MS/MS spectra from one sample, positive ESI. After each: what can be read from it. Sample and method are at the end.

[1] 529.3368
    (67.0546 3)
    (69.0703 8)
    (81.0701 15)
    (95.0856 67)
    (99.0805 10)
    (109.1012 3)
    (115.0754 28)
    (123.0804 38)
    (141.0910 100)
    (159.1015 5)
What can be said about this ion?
Tentative formulas, best first: C28H49O9+ (100% of fragment height). Top candidate: [M+H]+ of C28H48O9. If C28H49O9+: assigned ions: 159.1015 C8H15O3+, 141.0910 C8H13O2+, 123.0804 C8H11O+, 115.0754 C6H11O2+, 99.0805 C6H11O+, 95.0856 C7H11+, 81.0701 C6H9+, 69.0703 C5H9+. tR 6.8 min.

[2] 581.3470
    (81.0701 11) [C6H9+]
    (93.0700 15) [C7H9+]
    (121.1013 11)
    (191.0703 100) [C11H11O3+]
    (203.0700 14) [C12H11O3+]
    (213.0911 29) [C14H13O2+]
    (215.0704 13) [C13H11O3+]
    (237.0912 16) [C16H13O2+]
    (255.1016 55) [C16H15O3+]
    (273.1122 83) [C16H17O4+]
Identity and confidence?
Best ion formula, uncertain: C35H49O7+. tR 6.7 min.

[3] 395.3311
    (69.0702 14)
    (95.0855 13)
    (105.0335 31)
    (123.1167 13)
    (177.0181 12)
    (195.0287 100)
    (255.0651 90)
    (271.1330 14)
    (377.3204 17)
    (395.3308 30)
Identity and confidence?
Best ion formula, uncertain: C28H43O+. Much of the strong signal is not assigned to this ion. tR 6.6 min.

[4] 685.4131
    (89.0235 5) [C3H5O3+]
    (113.0597 8) [C6H9O2+]
    (171.0627 7) [C6H12NaO4+]
    (259.0784 9) [C9H16NaO7+]
    (265.1772 5) [C14H26NaO3+]
    (295.1519 9) [C14H24NaO5+]
    (301.1258 88) [C12H22NaO7+]
    (407.2769 25) [C22H40NaO5+]
    (443.2250 100) [C20H36NaO9+]
    (685.4130 81) [precursor]
What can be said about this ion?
Best ion formula, uncertain: C34H62NaO12+. This ion alone may not settle the call. tR 6.9 min.

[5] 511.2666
    (221.0421 100) [C9H10NaO5+]
    (313.2138 16) [C19H30NaO2+]
    (511.2661 47) [precursor]
What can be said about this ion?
Best ion formula, uncertain: C28H40NaO7+. This ion alone may not settle the call. tR 6.8 min.

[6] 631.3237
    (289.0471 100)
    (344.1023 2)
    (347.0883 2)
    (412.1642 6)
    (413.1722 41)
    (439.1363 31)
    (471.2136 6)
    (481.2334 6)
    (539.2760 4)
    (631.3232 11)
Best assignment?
Tentative formulas, best first: C36H48NaO8+ (100% of fragment height). Top candidate: [M+Na]+ of C36H48O8. If C36H48NaO8+: peaks explained: 481.2334 C30H34NaO4+, 471.2136 C28H32NaO5+, 439.1363 C22H24NaO8+, 413.1722 C25H26NaO4+, 289.0471 C16H10NaO4+. tR 6.7 min.

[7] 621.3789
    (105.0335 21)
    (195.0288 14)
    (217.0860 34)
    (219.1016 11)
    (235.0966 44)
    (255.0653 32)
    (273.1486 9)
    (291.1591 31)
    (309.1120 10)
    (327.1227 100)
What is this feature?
Tentative formulas, best first: C38H53O7+ (97% of fragment height). Top candidate: [M+H]+ of C38H52O7. If C38H53O7+: fragment formulas: 327.1227 C19H19O5+, 309.1120 C19H17O4+, 291.1591 C17H23O4+, 273.1486 C17H21O3+, 255.0653 C15H11O4+, 235.0966 C13H15O4+, 219.1016 C13H15O3+, 217.0860 C13H13O3+, 195.0288 C9H7O5+, 105.0335 C7H5O+. tR 6.8 min.

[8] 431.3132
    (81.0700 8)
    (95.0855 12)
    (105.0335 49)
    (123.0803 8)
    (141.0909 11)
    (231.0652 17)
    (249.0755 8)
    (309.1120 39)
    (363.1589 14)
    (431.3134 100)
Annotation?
By mass alone: 141.0909 C8H13O2+, 123.0803 C8H11O+, 95.0855 C7H11+, 81.0700 C6H9+. tR 6.8 min.

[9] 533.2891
    (69.0702 14) [C5H9+]
    (81.0701 10) [C6H9+]
    (95.0855 11) [C7H11+]
    (105.0335 100) [C7H5O+]
    (107.0855 9) [C8H11+]
    (135.1167 9)
    (195.0288 34) [C9H7O5+]
    (255.0652 60) [C15H11O4+]
    (311.1277 29) [C19H19O4+]
    (409.1642 16) [C24H25O6+]
What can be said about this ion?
Ion C33H41O6+, likely [M+H]+ of C33H40O6; structure open. tR 6.6 min.

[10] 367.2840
    (81.0700 47) [C6H9+]
    (85.0649 36) [C5H9O+]
    (95.0856 58) [C7H11+]
    (115.0753 34) [C6H11O2+]
    (121.1011 34)
    (125.0961 38) [C8H13O+]
    (177.1638 64) [C13H21+]
    (195.0287 48)
    (255.0652 90)
    (311.1275 100)
Best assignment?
Ion C22H39O4+, likely [M+H]+ of C22H38O4; structure open. A better scan would help confirm this. tR 6.6 min.

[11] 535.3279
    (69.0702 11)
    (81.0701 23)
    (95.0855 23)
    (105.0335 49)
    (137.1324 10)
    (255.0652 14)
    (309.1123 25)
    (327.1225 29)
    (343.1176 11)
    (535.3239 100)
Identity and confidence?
By mass alone: 137.1324 C10H17+, 95.0855 C7H11+, 81.0701 C6H9+, 69.0702 C5H9+. tR 6.8 min.

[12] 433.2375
    (105.0335 75) [C7H5O+]
    (123.1168 40) [C9H15+]
    (195.0287 64)
    (231.0651 21) [C13H11O4+]
    (255.0652 100) [C15H11O4+]
    (309.1121 74) [C19H17O4+]
    (311.1276 51) [C19H19O4+]
    (365.1746 18) [C23H25O4+ loss of C5H8]
    (377.1747 89) [C24H25O4+ loss of C4H8]
    (433.2371 25) [precursor]
Which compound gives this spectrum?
Best ion formula, uncertain: C28H33O4+. tR 6.7 min.

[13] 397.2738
    (123.1168 53) [C9H15+]
    (217.0861 100) [C13H13O3+]
    (219.1017 58) [C13H15O3+]
    (255.0653 47)
    (259.1329 55) [C16H19O3+]
    (273.1486 83) [C17H21O3+]
    (285.1484 61) [C18H21O3+]
    (313.1799 76) [C20H25O3+ loss of C6H12]
    (341.2112 90) [C22H29O3+ loss of C4H8]
    (397.2716 54) [precursor]
Which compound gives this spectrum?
Best ion formula, uncertain: C26H37O3+. tR 6.7 min.

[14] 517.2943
    (69.0703 19) [C5H9+]
    (81.0701 45) [C6H9+]
    (93.0699 16) [C7H9+]
    (95.0856 46) [C7H11+]
    (105.0336 100) [C7H5O+]
    (107.0855 16) [C8H11+]
    (231.0653 26) [C13H11O4+]
    (309.1122 83) [C19H17O4+]
    (363.1602 15) [C23H23O4+]
    (381.1699 32) [C23H25O5+]
Annotation?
Ion C33H41O5+, likely [M+H]+ of C33H40O5; structure open. tR 6.9 min.

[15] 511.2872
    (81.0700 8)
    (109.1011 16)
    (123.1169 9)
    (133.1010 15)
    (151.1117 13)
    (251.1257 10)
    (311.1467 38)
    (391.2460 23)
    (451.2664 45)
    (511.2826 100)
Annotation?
Mass differences fit C2H4O2 to 451.2664. By mass alone: 151.1117 C10H15O+, 123.1169 C9H15+, 109.1011 C8H13+, 81.0700 C6H9+. tR 7.0 min.

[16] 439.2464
    (95.0856 76) [C7H11+]
    (107.0855 61) [C8H11+]
    (109.1012 72) [C8H13+]
    (119.0855 38) [C9H11+]
    (121.1012 59)
    (133.1011 45)
    (135.1168 40)
    (147.1168 47) [C11H15+]
    (159.1169 41) [C12H15+]
    (439.2456 100) [precursor]
Which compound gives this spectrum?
Best ion formula, uncertain: C25H36NaO5+. This ion alone may not settle the call. tR 6.9 min.

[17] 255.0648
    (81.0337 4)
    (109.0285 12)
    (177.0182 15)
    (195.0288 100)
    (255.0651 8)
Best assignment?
Best ion formula, uncertain: C15H11O4+. Possibly formed in the source. Much of the strong signal is not assigned to this ion. tR 6.8 min.

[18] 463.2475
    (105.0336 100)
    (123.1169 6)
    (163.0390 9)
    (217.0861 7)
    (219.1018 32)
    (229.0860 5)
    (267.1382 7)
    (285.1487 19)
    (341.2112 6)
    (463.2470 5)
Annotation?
Tentative formulas, best first: C29H35O5+ (97% of fragment height); C21H39N2O7S+ (94% of fragment height). If C29H35O5+: fragment formulas: 341.2112 C22H29O3+, 285.1487 C18H21O3+, 267.1382 C18H19O2+, 229.0860 C14H13O3+, 219.1018 C13H15O3+, 217.0861 C13H13O3+, 163.0390 C9H7O3+, 123.1169 C9H15+, 105.0336 C7H5O+. tR 6.7 min.

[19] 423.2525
    (81.0700 42) [C6H9+]
    (93.0699 41) [C7H9+]
    (95.0855 83) [C7H11+]
    (107.0855 58) [C8H11+]
    (109.1012 54) [C8H13+]
    (119.0855 41) [C9H11+]
    (121.1011 52)
    (135.1167 39)
    (153.0546 100) [C8H9O3+]
    (423.2512 63) [precursor]
What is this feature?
Best ion formula, uncertain: C27H35O4+. tR 6.9 min.

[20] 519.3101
    (105.0336 66) [C7H5O+]
    (177.0181 14) [C9H5O4+]
    (195.0288 50) [C9H7O5+]
    (219.1018 12) [C13H15O3+]
    (255.0653 100) [C15H11O4+]
    (309.1122 26) [C19H17O4+]
    (311.1277 59) [C19H19O4+]
    (365.1749 12) [C23H25O4+]
    (377.1750 63) [C24H25O4+]
    (433.2379 20) [C28H33O4+ loss of C5H10O]
Which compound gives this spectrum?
Ion C33H43O5+, likely [M+H]+ of C33H42O5; structure open. tR 6.8 min.

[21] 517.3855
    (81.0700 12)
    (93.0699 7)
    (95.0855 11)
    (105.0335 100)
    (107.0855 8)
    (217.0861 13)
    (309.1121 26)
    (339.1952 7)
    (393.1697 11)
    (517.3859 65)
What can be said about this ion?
By mass alone: 107.0855 C8H11+, 95.0855 C7H11+, 93.0699 C7H9+, 81.0700 C6H9+. tR 6.6 min.

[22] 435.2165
    (69.0702 10) [C5H9+]
    (83.0857 4) [C6H11+]
    (105.0335 9) [C7H5O+]
    (233.0446 38) [C12H9O5+]
    (251.0551 33)
    (255.0651 3)
    (311.0915 100) [C18H15O5+]
    (325.1068 6) [C19H17O5+]
    (337.1071 4)
    (435.2168 19) [precursor]
Identity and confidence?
Best ion formula, uncertain: C27H31O5+. tR 6.7 min.

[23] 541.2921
    (277.0472 15) [C15H10NaO4+]
    (289.0472 10) [C16H10NaO4+]
    (317.0786 9) [C18H14NaO4+]
    (332.1019 11) [C19H17NaO4+•]
    (333.1098 100) [C19H18NaO4+]
    (417.1674 9) [C24H26NaO5+]
    (429.1674 20) [C25H26NaO5+]
    (472.2218 11) [C28H33NaO5+•]
    (473.2302 11) [C28H34NaO5+ loss of C5H8]
    (541.2921 13) [precursor]
What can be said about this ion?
Ion C33H42NaO5+, likely [M+Na]+ of C33H42O5; structure open. This ion alone may not settle the call. tR 6.7 min.

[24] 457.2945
    (81.0701 79) [C6H9+]
    (95.0856 100) [C7H11+]
    (107.0855 69) [C8H11+]
    (109.1012 75) [C8H13+]
    (121.1012 54)
    (123.1168 73) [C9H15+]
    (135.1167 57)
    (137.1325 51) [C10H17+]
    (147.1168 47) [C11H15+]
    (343.2997 46) [C24H39O+]
Annotation?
The ion is C28H41O5+. A better scan would help confirm this. tR 6.9 min.

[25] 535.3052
    (69.0702 6) [C5H9+]
    (105.0336 39) [C7H5O+]
    (217.0861 25) [C13H13O3+]
    (231.0652 20) [C13H11O4+]
    (249.0757 6) [C13H13O5+]
    (273.1487 7) [C17H21O3+]
    (309.1122 100) [C19H17O4+]
    (327.1227 10) [C19H19O5+]
    (357.2063 5) [C22H29O4+]
    (431.2213 6) [C28H31O4+]
Which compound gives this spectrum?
Ion C33H43O6+, likely [M+H]+ of C33H42O6; structure open. tR 6.6 min.

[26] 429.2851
    (67.0547 3)
    (81.0701 22) [C6H9+]
    (93.0700 3)
    (95.0856 87) [C7H11+]
    (99.0805 27) [C6H11O+]
    (109.1013 3)
    (123.0805 43) [C8H11O+]
    (141.0910 100) [C8H13O2+]
    (159.1020 9) [C8H15O3+]
    (167.0339 6) [C8H7O4+]
What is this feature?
Best ion formula, uncertain: C23H41O7+. tR 6.8 min.

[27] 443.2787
    (81.0701 65) [C6H9+]
    (95.0855 100) [C7H11+]
    (119.0855 27) [C9H11+]
    (123.0804 73) [C8H11O+]
    (133.1012 29)
    (149.0233 38) [C8H5O3+]
    (167.0339 28) [C8H7O4+]
    (189.1637 56) [C14H21+]
    (199.0600 46) [C9H11O5+]
    (443.2780 31) [precursor]
Annotation?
Best ion formula, uncertain: C27H39O5+. tR 6.8 min.

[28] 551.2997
    (69.0702 16) [C5H9+]
    (95.0856 10) [C7H11+]
    (105.0335 100) [C7H5O+]
    (137.0232 6) [C7H5O3+]
    (195.0288 5) [C9H7O5+]
    (255.0653 11) [C15H11O4+]
    (261.1098 12)
    (311.1272 5) [C19H19O4+]
    (533.2914 5) [C33H41O6+ loss of H2O]
    (551.2972 44) [precursor]
Annotation?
Ion C33H43O7+, likely [M+H]+ of C33H42O7; structure open. tR 6.9 min.
Candidates for C33H42O7 [M+H]+, with the chance of each: CC(C)=CCC12CC(C(C)(C)O)OC1=C(C(=O)c1ccccc1)C(=O)C1(CC3C(CCC3(C)O)C(C)(O)C1)C2=O: 8% | CC(C)=CCC12CC3CC4C(C)(C)OOC(C(C)(C)O)CC4(C1=O)C(=O)C(C(=O)c1ccccc1)(C2=O)C3(C)C: 3% | not listed: 89%

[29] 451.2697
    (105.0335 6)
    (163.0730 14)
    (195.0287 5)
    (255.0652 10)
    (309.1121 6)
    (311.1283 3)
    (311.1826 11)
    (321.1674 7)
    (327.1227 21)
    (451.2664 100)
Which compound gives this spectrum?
No annotation. tR 6.6 min.

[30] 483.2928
    (181.0836 4) [C8H14NaO3+]
    (209.1150 7) [C10H18NaO3+]
    (249.0758 8)
    (269.1361 7) [C12H22NaO5+]
    (297.1666 13) [C14H26NaO5+]
    (325.1981 7) [C16H30NaO5+]
    (359.1129 5)
    (367.2089 19) [C18H32NaO6+]
    (423.2716 10) [C22H40NaO6+ loss of C2H4O2]
    (483.2923 100) [precursor]
Which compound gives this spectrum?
Ion C24H44NaO8+, likely [M+Na]+ of C24H44O8; structure open. A better scan would help confirm this. tR 6.7 min.

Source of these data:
Source given for the study: environmental samples
Acquired on: Q Exactive
Study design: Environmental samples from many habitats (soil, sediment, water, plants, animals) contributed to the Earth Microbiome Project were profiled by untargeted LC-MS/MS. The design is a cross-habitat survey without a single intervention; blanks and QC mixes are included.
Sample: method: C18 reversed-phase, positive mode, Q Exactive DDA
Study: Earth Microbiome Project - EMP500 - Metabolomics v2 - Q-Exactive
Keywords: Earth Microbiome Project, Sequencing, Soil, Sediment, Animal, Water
